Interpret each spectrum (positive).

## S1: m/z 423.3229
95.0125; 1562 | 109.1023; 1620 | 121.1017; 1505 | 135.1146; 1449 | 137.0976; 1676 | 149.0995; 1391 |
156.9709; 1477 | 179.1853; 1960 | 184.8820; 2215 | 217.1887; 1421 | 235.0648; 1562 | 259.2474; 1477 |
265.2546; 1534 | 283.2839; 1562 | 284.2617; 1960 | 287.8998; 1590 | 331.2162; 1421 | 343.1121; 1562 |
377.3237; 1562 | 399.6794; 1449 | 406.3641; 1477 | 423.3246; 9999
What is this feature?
Ion formula probably C27H44NaO2+. This ion alone may not settle the call. Much of the strong signal is not assigned to this ion. tR 8.8 min.

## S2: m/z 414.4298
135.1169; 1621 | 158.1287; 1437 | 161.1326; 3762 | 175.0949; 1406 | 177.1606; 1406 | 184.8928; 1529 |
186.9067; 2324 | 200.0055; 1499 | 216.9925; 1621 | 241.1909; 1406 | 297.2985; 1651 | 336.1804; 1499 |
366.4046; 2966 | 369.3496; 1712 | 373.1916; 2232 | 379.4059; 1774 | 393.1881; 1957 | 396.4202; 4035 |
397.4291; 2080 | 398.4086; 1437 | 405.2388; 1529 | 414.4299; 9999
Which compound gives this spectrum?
Ion formula probably C26H56NO2+. Much of the strong signal is not assigned to this ion. tR 8.9 min.

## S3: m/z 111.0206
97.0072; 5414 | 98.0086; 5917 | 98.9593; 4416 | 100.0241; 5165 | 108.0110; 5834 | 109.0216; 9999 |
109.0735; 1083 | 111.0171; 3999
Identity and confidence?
Ion formula probably C2H8O3P+. Much of the strong signal is not assigned to this ion. tR 8.9 min.

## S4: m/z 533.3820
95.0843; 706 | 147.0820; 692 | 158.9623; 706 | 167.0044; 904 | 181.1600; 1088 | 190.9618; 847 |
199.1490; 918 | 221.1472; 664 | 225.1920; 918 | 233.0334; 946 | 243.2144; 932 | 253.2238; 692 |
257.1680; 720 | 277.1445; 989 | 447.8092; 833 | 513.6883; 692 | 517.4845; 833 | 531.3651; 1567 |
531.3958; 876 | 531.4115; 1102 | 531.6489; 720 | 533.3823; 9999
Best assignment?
Ion formula probably C32H53O6+. tR 8.9 min.

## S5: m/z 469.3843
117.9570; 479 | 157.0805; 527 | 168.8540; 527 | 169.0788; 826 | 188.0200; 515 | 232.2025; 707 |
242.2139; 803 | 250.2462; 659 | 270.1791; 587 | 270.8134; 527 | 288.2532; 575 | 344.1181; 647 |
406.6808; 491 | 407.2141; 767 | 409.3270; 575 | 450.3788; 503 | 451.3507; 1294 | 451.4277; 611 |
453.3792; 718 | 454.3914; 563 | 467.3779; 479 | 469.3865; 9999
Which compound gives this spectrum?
Ion formula probably C26H54NaO5+. This ion alone may not settle the call. tR 8.9 min.

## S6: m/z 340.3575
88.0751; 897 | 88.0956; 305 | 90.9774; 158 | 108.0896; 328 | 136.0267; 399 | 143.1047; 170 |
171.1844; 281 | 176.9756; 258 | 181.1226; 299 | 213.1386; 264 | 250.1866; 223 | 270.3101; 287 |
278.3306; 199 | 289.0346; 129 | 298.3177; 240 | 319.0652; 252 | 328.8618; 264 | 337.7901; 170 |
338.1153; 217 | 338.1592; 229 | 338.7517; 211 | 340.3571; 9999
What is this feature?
Ion formula probably C22H46NO+. A better scan would help confirm this. tR 8.9 min.

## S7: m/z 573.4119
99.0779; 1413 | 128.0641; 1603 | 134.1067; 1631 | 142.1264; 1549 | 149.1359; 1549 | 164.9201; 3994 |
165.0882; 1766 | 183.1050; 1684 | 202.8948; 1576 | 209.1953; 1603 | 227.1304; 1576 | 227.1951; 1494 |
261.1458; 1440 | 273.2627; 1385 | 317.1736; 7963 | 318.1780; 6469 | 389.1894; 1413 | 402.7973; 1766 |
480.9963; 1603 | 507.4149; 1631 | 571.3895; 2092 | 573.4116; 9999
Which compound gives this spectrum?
Ion formula probably C33H58NaO6+. tR 9.1 min.

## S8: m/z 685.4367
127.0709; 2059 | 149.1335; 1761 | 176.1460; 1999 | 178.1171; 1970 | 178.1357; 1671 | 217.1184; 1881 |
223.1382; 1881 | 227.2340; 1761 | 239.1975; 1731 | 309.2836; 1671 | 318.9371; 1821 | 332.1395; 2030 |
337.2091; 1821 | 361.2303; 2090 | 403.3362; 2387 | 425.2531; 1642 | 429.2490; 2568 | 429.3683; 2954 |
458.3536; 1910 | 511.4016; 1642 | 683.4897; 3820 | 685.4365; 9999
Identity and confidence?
Ion formula probably C42H63NaO4P+. This ion alone may not settle the call. tR 9.1 min.

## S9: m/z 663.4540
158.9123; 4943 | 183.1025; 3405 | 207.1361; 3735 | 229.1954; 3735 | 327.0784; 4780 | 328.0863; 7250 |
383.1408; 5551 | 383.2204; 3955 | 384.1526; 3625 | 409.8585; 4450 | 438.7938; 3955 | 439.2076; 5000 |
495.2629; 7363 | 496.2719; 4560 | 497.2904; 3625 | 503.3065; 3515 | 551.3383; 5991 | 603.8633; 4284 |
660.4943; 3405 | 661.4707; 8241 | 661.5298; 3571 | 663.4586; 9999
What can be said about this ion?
Composition C42H64O4P+; not identified further. A better scan would help confirm this. tR 9.1 min.

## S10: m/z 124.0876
77.9108; 301 | 107.0603; 564 = C6H7N2+ loss of NH3 | 124.0872; 9999 = C6H10N3+ (precursor)
What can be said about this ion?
Ion formula probably C6H10N3+. A better scan would help confirm this. Estimated probability 0.53. tR 9.1 min.
Structure candidates for C6H9N3 [M+H]+, most likely first: benzene-1,3,5-triamine, Nc1cc(N)cc(N)c1 (11%); benzene-1,2,4-triamine, Nc1ccc(N)c(N)c1 (6%); none of these (83%)

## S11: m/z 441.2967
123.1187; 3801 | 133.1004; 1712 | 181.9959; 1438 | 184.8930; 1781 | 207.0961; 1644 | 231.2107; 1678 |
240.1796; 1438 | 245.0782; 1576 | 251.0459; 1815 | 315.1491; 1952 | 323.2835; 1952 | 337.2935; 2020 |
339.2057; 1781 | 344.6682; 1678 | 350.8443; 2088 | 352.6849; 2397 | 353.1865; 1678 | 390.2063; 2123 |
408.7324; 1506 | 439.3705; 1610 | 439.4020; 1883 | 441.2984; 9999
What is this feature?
Ion formula probably C26H42NaO4+. This ion alone may not settle the call. Much of the strong signal is not assigned to this ion. tR 9.1 min.

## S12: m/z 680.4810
142.9406; 674 | 251.0494; 597 | 252.0468; 398 | 264.8471; 757 | 310.8525; 1300 | 327.0770; 2639 = C18H16O4P+ |
328.0821; 543 | 383.1401; 2489 = C22H24O4P+ | 384.1432; 859 | 385.1513; 417 | 439.2053; 4741 = C26H32O4P+ | 440.2079; 1499 |
495.2661; 5810 = C30H40O4P+ | 496.2708; 3149 = C30H41O4P+• | 497.2715; 485 | 551.3280; 5937 = C34H48O4P+ | 552.3318; 2324 | 607.3892; 7240 = C38H56O4P+ loss of C4H11N |
608.3943; 2373 | 663.4561; 9999 = C42H64O4P+ loss of NH3 | 664.4545; 4904 | 665.4566; 1097
Annotation?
[M+NH4]+ of C42H63O4P; probably Tris(2,4-di-tert-butylphenyl)phosphate, CC(C)(C)c1ccc(OP(=O)(Oc2ccc(C(C)(C)C)cc2C(C)(C)C)Oc2ccc(C(C)(C)C)cc2C(C)(C)C)c(C(C)(C)C)c1 or a near isomer. Estimated probability 0.72. tR 9.2 min.
Structure candidates for C42H63O4P [M+NH4]+, most likely first: Tris(2,4-di-tert-butylphenyl)phosphate, CC(C)(C)c1ccc(OP(=O)(Oc2ccc(C(C)(C)C)cc2C(C)(C)C)Oc2ccc(C(C)(C)C)cc2C(C)(C)C)c(C(C)(C)C)c1 (36%); none of these (64%)

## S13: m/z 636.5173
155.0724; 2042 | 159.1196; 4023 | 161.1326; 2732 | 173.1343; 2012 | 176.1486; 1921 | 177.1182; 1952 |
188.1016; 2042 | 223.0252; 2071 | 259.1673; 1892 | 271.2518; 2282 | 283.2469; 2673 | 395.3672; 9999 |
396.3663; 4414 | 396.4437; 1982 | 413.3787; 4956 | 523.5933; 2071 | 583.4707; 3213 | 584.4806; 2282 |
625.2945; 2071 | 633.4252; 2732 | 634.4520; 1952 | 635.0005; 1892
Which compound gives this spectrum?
Ion formula probably C38H70NO6+. A better scan would help confirm this. tR 9.2 min.

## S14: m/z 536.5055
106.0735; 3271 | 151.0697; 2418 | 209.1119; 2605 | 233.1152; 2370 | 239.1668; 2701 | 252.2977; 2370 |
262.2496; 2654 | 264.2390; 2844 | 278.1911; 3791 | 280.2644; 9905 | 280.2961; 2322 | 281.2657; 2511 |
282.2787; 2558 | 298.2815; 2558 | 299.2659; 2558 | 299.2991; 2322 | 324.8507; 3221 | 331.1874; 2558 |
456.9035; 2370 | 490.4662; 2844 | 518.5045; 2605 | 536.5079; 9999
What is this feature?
Ion formula probably C34H66NO3+. A better scan would help confirm this. tR 9.3 min.

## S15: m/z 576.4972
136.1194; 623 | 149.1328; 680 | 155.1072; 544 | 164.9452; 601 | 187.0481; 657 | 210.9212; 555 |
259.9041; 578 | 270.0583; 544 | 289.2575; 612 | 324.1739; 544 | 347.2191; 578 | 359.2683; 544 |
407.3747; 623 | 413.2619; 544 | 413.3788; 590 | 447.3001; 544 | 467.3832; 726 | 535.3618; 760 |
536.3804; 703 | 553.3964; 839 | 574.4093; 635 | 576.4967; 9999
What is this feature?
Composition C34H67NNaO4+; not identified further. This ion alone may not settle the call. tR 9.3 min.

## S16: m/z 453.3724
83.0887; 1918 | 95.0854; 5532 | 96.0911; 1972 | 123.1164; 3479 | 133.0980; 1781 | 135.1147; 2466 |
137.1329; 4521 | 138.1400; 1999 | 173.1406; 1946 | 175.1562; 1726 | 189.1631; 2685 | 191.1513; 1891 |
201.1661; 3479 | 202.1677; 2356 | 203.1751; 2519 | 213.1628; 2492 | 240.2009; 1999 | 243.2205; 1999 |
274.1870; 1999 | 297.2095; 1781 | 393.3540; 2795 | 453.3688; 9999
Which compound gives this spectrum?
Composition C31H49O2+; not identified further. Much of the strong signal is not assigned to this ion. tR 9.3 min.

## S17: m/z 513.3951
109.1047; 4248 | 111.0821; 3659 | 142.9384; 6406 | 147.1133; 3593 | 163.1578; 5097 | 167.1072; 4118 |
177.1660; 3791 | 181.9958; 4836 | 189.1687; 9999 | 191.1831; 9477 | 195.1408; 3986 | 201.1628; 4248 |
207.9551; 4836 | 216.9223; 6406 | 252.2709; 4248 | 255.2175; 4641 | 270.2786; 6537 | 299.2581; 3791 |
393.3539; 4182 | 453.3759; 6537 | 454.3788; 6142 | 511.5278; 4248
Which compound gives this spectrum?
Ion formula probably C33H53O4+. Much of the strong signal is not assigned to this ion. tR 9.4 min.

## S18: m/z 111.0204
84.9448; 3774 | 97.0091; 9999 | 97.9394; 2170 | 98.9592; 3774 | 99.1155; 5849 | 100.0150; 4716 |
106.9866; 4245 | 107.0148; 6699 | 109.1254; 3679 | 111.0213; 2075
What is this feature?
Ion formula probably C2H8O3P+. Much of the strong signal is not assigned to this ion. tR 9.5 min.

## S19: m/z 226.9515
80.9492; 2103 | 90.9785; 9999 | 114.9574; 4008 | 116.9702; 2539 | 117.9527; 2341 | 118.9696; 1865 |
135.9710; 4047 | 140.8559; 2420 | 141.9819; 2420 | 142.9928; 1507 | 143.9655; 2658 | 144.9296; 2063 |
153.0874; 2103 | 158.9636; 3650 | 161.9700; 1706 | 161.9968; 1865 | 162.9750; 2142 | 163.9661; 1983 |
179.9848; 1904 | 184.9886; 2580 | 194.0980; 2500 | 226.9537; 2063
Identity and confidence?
Likely inorganic or metal-containing ion. A better scan would help confirm this. Estimated probability 0.78. tR 9.5 min.

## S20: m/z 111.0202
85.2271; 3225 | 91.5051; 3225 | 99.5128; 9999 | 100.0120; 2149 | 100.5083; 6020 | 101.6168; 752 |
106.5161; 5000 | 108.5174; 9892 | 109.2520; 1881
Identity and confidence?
Ion formula probably C2H8O3P+. A better scan would help confirm this. Much of the strong signal is not assigned to this ion. tR 9.6 min.

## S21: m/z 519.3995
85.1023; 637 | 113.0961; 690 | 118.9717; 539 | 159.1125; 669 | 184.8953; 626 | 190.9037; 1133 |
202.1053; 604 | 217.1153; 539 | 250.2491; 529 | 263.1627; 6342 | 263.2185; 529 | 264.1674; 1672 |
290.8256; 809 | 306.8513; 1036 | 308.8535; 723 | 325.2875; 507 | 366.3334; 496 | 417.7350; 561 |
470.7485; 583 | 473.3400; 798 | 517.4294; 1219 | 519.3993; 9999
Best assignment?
Ion formula probably C32H55O5+. A better scan would help confirm this. tR 9.7 min.

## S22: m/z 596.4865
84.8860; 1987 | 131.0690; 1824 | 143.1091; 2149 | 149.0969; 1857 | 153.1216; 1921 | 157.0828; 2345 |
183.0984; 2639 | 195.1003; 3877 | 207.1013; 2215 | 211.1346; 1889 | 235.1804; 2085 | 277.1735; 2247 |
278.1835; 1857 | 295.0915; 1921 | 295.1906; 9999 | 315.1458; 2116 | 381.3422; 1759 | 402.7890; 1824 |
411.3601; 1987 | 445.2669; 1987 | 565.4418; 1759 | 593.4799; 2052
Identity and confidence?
Ion formula probably C33H67NNaO6+. This ion alone may not settle the call. tR 9.7 min.

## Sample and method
Organism listed for the study: Homo sapiens
Mass spectrometer: maXis
Study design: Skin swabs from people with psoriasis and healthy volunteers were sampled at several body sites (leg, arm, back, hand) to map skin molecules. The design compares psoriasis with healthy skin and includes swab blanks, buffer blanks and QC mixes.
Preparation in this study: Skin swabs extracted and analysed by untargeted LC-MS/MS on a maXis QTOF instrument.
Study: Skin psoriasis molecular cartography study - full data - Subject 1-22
